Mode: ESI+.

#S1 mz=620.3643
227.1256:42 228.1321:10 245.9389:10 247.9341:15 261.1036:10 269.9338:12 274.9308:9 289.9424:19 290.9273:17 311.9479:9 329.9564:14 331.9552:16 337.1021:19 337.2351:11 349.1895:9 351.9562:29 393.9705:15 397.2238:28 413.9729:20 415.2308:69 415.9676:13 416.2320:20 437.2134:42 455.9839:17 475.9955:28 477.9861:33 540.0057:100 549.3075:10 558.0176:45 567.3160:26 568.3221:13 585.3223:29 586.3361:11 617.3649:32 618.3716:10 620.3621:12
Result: Ion formula probably C30H54NO12+. Much of the strong signal is not assigned to this ion. Retention time: 4.0 min.

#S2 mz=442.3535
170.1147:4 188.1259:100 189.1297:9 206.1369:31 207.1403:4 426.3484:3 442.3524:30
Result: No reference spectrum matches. Candidate ion formulas, none certain: C25H48NO5+ 0.46. Retention time: 5.2 min.

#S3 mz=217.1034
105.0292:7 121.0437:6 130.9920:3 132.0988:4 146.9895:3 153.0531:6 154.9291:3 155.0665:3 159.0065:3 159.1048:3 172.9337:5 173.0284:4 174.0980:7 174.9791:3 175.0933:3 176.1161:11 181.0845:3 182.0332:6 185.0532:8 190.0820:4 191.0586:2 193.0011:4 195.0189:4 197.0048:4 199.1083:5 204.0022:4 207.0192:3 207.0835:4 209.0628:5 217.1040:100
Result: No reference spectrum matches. Formula: undetermined. Precursor loses C2H2O to 175.0933, HNCO to 174.0980. Retention time: 0.8 min.

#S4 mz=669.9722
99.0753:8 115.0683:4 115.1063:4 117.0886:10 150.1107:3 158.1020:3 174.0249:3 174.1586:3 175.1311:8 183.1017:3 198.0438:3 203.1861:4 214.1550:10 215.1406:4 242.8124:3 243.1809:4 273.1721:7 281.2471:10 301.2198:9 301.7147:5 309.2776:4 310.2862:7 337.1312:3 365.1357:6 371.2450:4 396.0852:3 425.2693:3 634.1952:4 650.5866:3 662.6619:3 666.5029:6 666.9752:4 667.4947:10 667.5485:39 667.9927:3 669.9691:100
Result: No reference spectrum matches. Formula: undetermined. By mass alone: 174.1586 C8H20N3O+, 150.1107 C6H16NO3+. Retention time: 6.6 min.

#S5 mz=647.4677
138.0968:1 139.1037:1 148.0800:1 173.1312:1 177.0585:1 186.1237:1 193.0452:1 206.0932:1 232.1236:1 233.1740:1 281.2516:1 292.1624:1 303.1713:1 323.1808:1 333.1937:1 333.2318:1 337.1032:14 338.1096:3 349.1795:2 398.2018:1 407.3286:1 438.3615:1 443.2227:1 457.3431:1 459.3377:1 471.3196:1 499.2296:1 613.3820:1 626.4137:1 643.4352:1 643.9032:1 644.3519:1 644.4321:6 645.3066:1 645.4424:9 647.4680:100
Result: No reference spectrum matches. Candidate ion formulas, none certain: C35H68O8P+ 0.10. Retention time: 5.1 min.

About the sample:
Source: Homo sapiens
Mass spectrometer: maXis
Study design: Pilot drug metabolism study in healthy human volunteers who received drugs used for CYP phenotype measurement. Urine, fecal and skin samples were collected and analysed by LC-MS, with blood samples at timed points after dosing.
Clinical group: healthy
Material: skin
Dataset: DrugMetabolism
Tags: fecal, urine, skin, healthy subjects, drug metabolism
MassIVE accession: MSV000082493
